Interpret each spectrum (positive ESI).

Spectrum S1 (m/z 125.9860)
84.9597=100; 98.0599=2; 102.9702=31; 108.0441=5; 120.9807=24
Reads as calcium adduct ion (CaC3H4NO2+). Confidence 0.65. Retention 288 s.

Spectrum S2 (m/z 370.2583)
111.0439=3; 115.0388=2; 153.0545=4 "C8H9O3+"; 181.0494=4 "C9H9O4+"; 191.1066=3; 209.1171=86 "C12H17O3+"; 237.1120=100; 251.1275=3; 269.1379=29 "C14H21O5+"; 293.1743=16 "C17H25O4+"; 325.2006=34 "C18H29O5+"
Tentative composition C20H36NO5+. Confidence 0.60. Retention 292 s.

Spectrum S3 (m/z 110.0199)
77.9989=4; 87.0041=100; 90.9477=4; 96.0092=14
Reads as magnesium adduct ion (MgC2H4N3O+). Confidence 0.92. Retention 292 s.

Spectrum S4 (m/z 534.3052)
107.0491=3; 113.0596=100 "C6H9O2+"; 135.0803=45 "C9H11O+"; 161.0962=5 "C11H13O+"; 223.1329=50 "C13H19O3+"; 335.1847=7 "C19H27O5+"
Ion C29H44NO8+, likely [M+NH4]+ of C29H40O8; structure open. Likely class: Benzene and substituted derivatives. Confidence 0.88. Retention 292 s.
Structure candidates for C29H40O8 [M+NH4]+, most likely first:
- 15% C=C(C)C(=O)OCCOCCOCCOc1ccc(C(C)(C)c2ccc(OCCOCCO)cc2)cc1 (in silico)
- 85% none of these

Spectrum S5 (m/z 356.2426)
111.0440=2; 115.0389=3; 153.0544=4 "C8H9O3+"; 181.0494=5 "C9H9O4+"; 191.1066=3; 209.1171=83 "C12H17O3+"; 219.1011=2; 237.1120=100; 251.1277=4; 269.1379=31 "C14H21O5+"; 293.1743=18 "C17H25O4+"; 325.2007=32 "C18H29O5+"
Ion C19H34NO5+, likely [M+NH4]+ of C19H30O5; structure open. A better scan would help confirm this. Confidence 0.71. Retention 293 s.

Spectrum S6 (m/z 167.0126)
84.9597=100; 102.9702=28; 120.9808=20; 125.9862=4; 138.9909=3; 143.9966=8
Likely inorganic or metal-containing ion. Confidence 0.80. Retention 300 s.

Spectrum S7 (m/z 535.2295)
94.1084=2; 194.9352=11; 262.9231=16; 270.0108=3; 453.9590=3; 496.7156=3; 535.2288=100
Ion formula C29H36NaO8+; adduct and structure open. A better scan would help confirm this. Retention 304 s.

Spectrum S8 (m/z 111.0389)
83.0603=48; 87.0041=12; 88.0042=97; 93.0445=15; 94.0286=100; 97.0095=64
No formula scored well. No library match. Retention 311 s.

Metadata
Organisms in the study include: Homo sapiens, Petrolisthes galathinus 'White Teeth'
Acquired on: Q Exactive
Sample: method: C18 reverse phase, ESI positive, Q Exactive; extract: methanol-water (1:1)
Title: phase2 1000 teeth
Tags: Teeth, Stains
